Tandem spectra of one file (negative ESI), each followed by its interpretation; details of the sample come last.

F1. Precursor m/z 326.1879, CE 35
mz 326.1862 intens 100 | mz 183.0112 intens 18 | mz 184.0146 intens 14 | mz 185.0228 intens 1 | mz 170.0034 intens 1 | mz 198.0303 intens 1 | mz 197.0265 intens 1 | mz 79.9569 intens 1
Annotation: C18H29O3S-; most likely C18H30O3S as [M-H]-. No structure assigned. What was isolated is the M+1 isotope of that ion. Elutes at 9.9 min.

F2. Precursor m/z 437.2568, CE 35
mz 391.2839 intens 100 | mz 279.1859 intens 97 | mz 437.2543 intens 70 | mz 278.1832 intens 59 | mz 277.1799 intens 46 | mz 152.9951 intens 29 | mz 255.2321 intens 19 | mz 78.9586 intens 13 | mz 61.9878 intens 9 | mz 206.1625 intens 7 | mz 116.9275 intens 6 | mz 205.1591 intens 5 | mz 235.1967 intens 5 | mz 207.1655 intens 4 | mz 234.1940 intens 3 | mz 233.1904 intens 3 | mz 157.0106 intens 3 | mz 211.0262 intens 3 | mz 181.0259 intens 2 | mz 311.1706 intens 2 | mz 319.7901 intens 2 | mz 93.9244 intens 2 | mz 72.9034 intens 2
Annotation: Best ion formula, uncertain: C23H35N2O6-. What was isolated is the M+2 isotope of that ion. Elutes at 9.9 min.

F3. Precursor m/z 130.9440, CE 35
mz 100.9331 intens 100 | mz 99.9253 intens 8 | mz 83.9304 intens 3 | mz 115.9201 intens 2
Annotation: Reads as inorganic or metal-containing ion. Elutes at 9.9 min.

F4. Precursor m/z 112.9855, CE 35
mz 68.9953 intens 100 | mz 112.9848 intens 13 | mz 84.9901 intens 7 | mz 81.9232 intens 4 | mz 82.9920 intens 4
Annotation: Mass differences fit CO2 to 68.9953. C2F3O2-; most likely C2HF3O2 as [M-H]-. No structure assigned. Class: Carboxylic acids and derivatives. This scan alone may not settle the call. Elutes at 9.9 min.
Ranked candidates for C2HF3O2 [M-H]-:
Trifluoroacetic acid, O=C(O)C(F)(F)F 0.44
2,2-difluoro-2-hydroxyacetyl fluoride, O=C(F)C(O)(F)F 0.12
difluoromethyl carbonofluoridate, O=C(F)OC(F)F 0.03
not listed 0.41

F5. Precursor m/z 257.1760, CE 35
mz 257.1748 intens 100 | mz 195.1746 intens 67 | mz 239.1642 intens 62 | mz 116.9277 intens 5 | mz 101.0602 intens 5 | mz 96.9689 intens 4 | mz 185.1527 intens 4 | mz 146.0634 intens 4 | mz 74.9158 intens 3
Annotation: Mass differences fit H2O to 239.1642. Fragments: 239.1642 C14H23O3-, 195.1746 C13H23O-, 101.0602 C5H9O2-. Likely the lipid FA 14:1;O2 (C14H26O4, [M-H]-). Elutes at 9.9 min.

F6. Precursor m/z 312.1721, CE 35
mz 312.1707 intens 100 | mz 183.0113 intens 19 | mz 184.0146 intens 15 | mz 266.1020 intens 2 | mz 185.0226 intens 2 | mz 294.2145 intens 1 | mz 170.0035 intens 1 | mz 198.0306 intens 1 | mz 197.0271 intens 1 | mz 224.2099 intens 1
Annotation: C17H27O3S-; most likely C17H28O3S as [M-H]-. No structure assigned. Class: Benzene and substituted derivatives. What was isolated is the M+1 isotope of that ion. Elutes at 9.9 min.

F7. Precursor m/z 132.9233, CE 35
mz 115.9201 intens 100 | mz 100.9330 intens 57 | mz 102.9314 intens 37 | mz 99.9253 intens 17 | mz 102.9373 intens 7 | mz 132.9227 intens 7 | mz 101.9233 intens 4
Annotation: Reads as inorganic or metal-containing ion. Elutes at 9.9 min.

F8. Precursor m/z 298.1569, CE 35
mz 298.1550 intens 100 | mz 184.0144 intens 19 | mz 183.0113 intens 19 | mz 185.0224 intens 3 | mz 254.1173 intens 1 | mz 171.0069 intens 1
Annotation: The ion is C16H25O3S-. What was isolated is the M+1 isotope of that ion. Elutes at 9.9 min.

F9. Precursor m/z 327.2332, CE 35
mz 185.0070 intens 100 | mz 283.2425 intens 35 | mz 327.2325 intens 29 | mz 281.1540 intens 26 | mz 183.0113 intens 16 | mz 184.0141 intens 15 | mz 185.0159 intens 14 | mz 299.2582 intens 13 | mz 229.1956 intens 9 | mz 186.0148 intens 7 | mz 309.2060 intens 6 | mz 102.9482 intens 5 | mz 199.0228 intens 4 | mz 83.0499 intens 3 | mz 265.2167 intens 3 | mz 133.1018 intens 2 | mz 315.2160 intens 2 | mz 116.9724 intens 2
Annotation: Mass differences fit CO2 to 283.2425. Fragment formulas: 283.2425 C21H31-, 229.1956 C17H25-. The ion is C22H31O2-. Elutes at 10.0 min.

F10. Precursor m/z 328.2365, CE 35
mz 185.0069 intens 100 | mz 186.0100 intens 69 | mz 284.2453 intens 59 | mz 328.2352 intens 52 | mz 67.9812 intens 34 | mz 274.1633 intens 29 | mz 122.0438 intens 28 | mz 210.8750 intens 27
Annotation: Mass differences fit CO2 to 284.2453. The ion is C22H31O2-. What was isolated is the M+1 isotope of that ion. Elutes at 10.0 min.

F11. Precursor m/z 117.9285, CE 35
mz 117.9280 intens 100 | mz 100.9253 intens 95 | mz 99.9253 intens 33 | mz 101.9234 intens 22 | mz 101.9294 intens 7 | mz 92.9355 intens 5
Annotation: Reads as inorganic or metal-containing ion. This scan alone may not settle the call. Elutes at 10.0 min.

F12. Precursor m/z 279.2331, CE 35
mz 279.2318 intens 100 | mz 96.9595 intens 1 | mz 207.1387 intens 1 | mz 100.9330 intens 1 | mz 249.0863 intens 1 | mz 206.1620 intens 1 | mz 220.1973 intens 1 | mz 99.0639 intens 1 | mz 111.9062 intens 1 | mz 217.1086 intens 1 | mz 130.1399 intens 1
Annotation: Best ion formula, uncertain: C18H31O2-. Possibly formed in the source. Elutes at 10.0 min.

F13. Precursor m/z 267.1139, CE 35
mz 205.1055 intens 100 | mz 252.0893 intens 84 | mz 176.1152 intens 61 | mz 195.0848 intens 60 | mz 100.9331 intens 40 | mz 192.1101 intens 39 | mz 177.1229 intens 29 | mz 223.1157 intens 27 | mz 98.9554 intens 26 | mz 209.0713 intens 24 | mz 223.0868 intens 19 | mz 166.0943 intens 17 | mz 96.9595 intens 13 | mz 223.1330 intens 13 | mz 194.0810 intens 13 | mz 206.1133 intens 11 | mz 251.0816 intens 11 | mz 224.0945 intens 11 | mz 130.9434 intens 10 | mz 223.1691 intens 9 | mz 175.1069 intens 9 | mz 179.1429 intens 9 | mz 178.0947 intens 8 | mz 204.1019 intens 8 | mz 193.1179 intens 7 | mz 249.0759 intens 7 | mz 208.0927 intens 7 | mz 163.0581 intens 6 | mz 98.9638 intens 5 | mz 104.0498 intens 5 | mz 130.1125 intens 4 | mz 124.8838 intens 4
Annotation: Ranked ion formulas (unconfirmed): C8H19N4O4S- 0.30. The spectrum may be mixed. Elutes at 10.0 min.

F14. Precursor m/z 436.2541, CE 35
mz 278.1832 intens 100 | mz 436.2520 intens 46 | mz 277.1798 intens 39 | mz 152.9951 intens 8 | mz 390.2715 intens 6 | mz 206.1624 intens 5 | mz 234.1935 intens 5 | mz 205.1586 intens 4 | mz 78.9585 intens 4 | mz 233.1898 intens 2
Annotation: C23H35N2O6-; most likely C23H36N2O6 as [M-H]-. No structure assigned. What was isolated is the M+1 isotope of that ion. Elutes at 10.0 min.

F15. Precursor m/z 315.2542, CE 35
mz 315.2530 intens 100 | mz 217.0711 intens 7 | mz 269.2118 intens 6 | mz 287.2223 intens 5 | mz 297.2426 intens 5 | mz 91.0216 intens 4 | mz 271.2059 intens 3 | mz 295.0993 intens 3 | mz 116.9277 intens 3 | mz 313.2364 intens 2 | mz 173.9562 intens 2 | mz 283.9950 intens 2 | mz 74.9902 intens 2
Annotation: Mass differences fit H2O to 297.2426, C2H4 to 287.2223, C2H6O to 269.2118. Main product ions: 297.2426 C18H33O3-, 287.2223 C16H31O4-, 269.2118 C16H29O3-. C18H35O4-; most likely C18H36O4 as [M-H]-. No structure assigned. Elutes at 10.0 min.

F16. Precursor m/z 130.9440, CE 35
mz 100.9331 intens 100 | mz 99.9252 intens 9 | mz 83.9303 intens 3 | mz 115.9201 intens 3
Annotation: Reads as inorganic or metal-containing ion. Elutes at 10.0 min.

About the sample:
Source: Homo sapiens
Acquired on: Thermo Fusion Tribrid Orbitrap
Treatment: after FMT-AID
Material: colon biopsy
Clinical group: ulcerative colitis
This injection: sample source: Biopsy; chromatography: Reversed phase; ACQUITY UPLC CSH C18 (100 x 1 mm, 1.7 um); factor: Post-FMT
Project: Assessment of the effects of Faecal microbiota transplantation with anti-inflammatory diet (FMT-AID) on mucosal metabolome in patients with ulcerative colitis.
